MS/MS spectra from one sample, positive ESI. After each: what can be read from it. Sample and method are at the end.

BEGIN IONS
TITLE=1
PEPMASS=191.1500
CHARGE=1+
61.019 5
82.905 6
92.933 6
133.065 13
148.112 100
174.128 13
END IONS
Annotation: No confident formula. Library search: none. Observed at 286 s.

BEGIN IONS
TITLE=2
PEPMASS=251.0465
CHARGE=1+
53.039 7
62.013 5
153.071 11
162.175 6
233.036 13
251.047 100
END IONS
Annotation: Tentative composition C12H12O4P+. Observed at 449 s.
Ranked candidates for C12H11O4P [M+H]+: (4-phenylphenyl) dihydrogen phosphate, O=P(O)(O)Oc1ccc(-c2ccccc2)cc1: 0.26; (4-phenoxyphenyl)phosphonic acid, O=P(O)(O)c1ccc(Oc2ccccc2)cc1: 0.03; not listed: 0.71
Peak assignments: 53.039: C4H5+ (C8H7O4P lost); 153.071: C12H9+ (H3PO4 lost); 233.036: C12H10O3P+ (H2O lost); 251.047: C12H12O4P+ precursor

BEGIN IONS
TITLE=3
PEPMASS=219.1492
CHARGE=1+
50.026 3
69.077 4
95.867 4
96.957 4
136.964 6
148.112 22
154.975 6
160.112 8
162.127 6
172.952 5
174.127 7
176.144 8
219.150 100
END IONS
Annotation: Tentative composition C13H19N2O+. This scan alone may not settle the call. Observed at 353 s.
Peak assignments: 148.112: C10H14N+ (C3H5NO lost); 160.112: C11H14N+ (C2H5NO lost); 162.127: C11H16N+ (C2H3NO lost); 174.127: C12H16N+ (CH3NO lost); 176.144: C12H18N+ (HNCO lost); 219.150: C13H19N2O+ precursor

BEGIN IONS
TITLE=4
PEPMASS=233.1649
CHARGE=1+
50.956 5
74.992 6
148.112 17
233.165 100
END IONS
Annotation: Ion C14H21N2O+, likely [M+H]+ of C14H20N2O; structure open. Observed at 260 s.
Peak assignments: 148.112: C10H14N+ (C4H7NO lost); 233.165: C14H21N2O+ precursor

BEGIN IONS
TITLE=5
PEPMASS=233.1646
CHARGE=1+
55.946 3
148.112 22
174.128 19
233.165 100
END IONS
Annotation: Ion C14H21N2O+, likely [M+H]+ of C14H20N2O; structure open. Likely class: Carboxylic acids and derivatives. Observed at 369 s.
Peak assignments: 148.112: C10H14N+ (C4H7NO lost); 174.128: C12H16N+ (C2H5NO lost); 233.165: C14H21N2O+ precursor

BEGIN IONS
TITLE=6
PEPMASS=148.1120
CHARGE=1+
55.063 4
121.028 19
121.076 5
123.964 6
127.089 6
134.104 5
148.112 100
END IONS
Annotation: Tentative composition C10H14N+. Observed at 296 s.

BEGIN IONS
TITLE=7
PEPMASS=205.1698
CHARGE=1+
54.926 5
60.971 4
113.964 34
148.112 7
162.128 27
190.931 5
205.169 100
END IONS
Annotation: Composition C13H21N2+; not identified further. This scan alone may not settle the call. Observed at 252 s.

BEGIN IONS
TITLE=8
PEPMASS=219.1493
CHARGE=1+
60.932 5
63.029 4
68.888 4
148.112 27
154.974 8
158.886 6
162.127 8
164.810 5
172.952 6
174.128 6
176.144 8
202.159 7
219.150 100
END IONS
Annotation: Tentative composition C13H19N2O+. Another ion of the same compound would help confirm this. Observed at 306 s.
Peak assignments: 148.112: C10H14N+ (C3H5NO lost); 162.127: C11H16N+ (C2H3NO lost); 174.128: C12H16N+ (CH3NO lost); 176.144: C12H18N+ (HNCO lost); 219.150: C13H19N2O+ precursor

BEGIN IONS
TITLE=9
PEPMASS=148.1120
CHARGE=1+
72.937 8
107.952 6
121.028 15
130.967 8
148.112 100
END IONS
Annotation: Tentative composition C10H14N+. Observed at 248 s.

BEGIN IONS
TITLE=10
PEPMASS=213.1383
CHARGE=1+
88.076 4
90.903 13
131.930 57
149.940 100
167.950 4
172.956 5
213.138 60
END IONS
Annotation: Likely inorganic or metal-containing ion. Observed at 433 s.

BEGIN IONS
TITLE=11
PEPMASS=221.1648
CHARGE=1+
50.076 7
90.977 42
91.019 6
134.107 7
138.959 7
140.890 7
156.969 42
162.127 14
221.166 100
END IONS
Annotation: Tentative composition C13H21N2O+. Another ion of the same compound would help confirm this. Observed at 233 s.

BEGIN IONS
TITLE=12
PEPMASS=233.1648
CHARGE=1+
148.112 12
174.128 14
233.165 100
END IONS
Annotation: Ion C14H21N2O+, likely [M+H]+ of C14H20N2O; structure open. Observed at 307 s.
Peak assignments: 148.112: C10H14N+ (C4H7NO lost); 174.128: C12H16N+ (C2H5NO lost); 233.165: C14H21N2O+ precursor

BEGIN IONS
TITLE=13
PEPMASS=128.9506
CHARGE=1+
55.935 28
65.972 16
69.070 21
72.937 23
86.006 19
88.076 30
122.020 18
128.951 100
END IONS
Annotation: Likely iron adduct ion: FeC2H3NO2+. This scan alone may not settle the call. Observed at 268 s.

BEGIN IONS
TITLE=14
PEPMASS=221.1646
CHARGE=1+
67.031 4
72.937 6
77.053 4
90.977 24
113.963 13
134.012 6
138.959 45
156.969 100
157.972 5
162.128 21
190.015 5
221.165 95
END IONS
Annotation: Likely inorganic or metal-containing ion. Observed at 287 s.

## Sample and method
MS platform: Q Exactive
Study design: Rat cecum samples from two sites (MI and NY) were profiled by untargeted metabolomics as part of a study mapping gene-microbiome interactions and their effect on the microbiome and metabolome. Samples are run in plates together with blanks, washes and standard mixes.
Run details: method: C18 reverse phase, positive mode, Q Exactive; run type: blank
Project: CMI - SEED - Cecum Metabolomics
Keywords: rat, cecum, SEED, CMI
